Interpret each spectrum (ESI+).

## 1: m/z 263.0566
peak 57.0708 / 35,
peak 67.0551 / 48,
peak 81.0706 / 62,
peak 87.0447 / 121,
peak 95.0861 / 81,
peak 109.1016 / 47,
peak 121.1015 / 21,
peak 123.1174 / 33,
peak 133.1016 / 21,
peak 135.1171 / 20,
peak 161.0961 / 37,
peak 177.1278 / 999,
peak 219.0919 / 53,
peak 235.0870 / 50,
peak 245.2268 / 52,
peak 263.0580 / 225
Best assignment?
No confident formula. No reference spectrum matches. RT 12.9 min.

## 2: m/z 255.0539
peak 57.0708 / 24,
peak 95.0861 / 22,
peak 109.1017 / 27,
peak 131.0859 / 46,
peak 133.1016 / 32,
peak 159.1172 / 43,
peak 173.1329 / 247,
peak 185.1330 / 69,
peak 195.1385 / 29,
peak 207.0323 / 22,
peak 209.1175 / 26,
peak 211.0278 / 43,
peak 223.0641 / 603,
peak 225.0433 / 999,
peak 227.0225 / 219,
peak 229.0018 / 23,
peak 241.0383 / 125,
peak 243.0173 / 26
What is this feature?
Reads as siloxane background ion. RT 12.9 min.

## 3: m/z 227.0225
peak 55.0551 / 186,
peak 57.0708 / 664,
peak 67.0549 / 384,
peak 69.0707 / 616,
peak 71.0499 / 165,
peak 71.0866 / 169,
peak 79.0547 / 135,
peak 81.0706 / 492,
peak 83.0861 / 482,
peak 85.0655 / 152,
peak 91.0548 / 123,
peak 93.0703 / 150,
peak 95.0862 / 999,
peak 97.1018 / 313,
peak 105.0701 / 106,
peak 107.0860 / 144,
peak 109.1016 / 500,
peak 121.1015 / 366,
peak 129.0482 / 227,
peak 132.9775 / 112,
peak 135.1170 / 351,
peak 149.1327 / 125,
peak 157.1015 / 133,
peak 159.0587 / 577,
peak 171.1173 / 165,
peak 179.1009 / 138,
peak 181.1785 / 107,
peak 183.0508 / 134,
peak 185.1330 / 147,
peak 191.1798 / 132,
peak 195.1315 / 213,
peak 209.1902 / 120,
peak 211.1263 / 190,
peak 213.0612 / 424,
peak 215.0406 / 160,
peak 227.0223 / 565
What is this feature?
By mass alone: 91.0548 C7H7+, 85.0655 C5H9O+, 79.0547 C6H7+, 71.0499 C4H7O+, 69.0707 C5H9+, 67.0549 C5H7+, 57.0708 C4H9+. No confident formula. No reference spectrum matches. RT 12.8 min.

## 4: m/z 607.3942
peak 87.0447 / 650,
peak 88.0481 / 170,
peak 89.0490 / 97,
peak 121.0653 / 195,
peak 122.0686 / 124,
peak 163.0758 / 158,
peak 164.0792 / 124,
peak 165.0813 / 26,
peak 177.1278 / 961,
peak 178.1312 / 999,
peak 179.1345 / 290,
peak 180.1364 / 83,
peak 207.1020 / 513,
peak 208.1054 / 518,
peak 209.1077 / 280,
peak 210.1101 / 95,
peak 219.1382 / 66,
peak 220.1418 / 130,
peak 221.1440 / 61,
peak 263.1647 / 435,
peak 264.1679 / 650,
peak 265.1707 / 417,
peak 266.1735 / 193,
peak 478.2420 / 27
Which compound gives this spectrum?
By mass alone: 121.0653 C8H9O+, 87.0447 C4H7O2+. No confident formula. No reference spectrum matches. RT 12.9 min.

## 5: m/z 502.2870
peak 61.0292 / 127 C2H5O2+,
peak 69.0707 / 97 C5H9+,
peak 83.0862 / 89 C6H11+,
peak 103.0395 / 999 C4H7O3+,
peak 123.1172 / 148 C9H15+,
peak 155.1434 / 516 C10H19O+,
peak 173.1539 / 105 C10H21O2+,
peak 185.1540 / 562 C11H21O2+,
peak 203.1646 / 71 C11H23O3+,
peak 215.1645 / 172 C12H23O3+,
peak 233.1756 / 21,
peak 255.2808 / 21
What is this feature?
Ion C21H44NO12+, likely [M+NH4]+ of C21H40O12; structure open. RT 12.9 min.

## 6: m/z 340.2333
peak 55.0612 / 23,
peak 57.0708 / 260 C4H9+,
peak 69.0707 / 635 C5H9+,
peak 71.0863 / 314 C5H11+,
peak 85.1019 / 24,
peak 95.9244 / 26,
peak 97.0579 / 25,
peak 111.1174 / 999 C8H15+,
peak 113.1329 / 46 C8H17+,
peak 143.1433 / 148 C9H19O+,
peak 160.1696 / 59 C9H22NO+,
peak 184.9344 / 28,
peak 216.2056 / 30,
peak 239.1027 / 25,
peak 302.8831 / 31
What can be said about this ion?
Ion formula probably C15H34NO7+. RT 12.8 min.

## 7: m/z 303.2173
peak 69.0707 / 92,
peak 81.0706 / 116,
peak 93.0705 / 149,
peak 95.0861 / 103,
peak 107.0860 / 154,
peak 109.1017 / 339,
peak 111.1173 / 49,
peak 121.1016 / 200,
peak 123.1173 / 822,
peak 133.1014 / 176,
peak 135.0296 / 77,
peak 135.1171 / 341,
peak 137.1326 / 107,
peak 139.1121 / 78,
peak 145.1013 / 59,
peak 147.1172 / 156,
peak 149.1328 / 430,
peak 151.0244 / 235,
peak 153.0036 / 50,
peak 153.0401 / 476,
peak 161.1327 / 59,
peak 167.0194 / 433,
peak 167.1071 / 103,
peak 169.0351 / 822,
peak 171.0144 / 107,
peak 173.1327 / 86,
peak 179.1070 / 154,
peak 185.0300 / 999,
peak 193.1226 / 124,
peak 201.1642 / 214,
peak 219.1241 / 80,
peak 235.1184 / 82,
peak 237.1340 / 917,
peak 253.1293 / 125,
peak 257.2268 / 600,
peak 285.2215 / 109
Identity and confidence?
Ion formula probably C16H31O5+. The call may need more than this one scan. Much of the strong signal is not assigned to this ion. RT 12.8 min.

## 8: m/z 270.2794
peak 57.0708 / 77 C4H9+,
peak 69.0706 / 11 C5H9+,
peak 71.0863 / 43 C5H11+,
peak 74.0609 / 109 C3H8NO+,
peak 81.0707 / 8 C6H9+,
peak 85.1018 / 14 C6H13+,
peak 88.0763 / 11 C4H10NO+,
peak 93.9085 / 6,
peak 109.1014 / 13 C8H13+,
peak 126.8308 / 7,
peak 137.9720 / 8,
peak 185.1337 / 9,
peak 195.0134 / 10,
peak 196.0056 / 130,
peak 214.0724 / 9,
peak 228.2690 / 12 C15H34N+ (C2H2O lost),
peak 247.8015 / 8,
peak 270.2796 / 999 C17H36NO+ (precursor)
Which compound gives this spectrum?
Ion C17H36NO+, likely [M+H]+ of C17H35NO; structure open. RT 12.8 min.

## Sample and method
Instrument: Q Exactive
Sample metadata: run type: blank
Study: Tiny Earth JGI strains Batch 1
Tags: Tiny Earth, JGI, Antibiotic Discovery
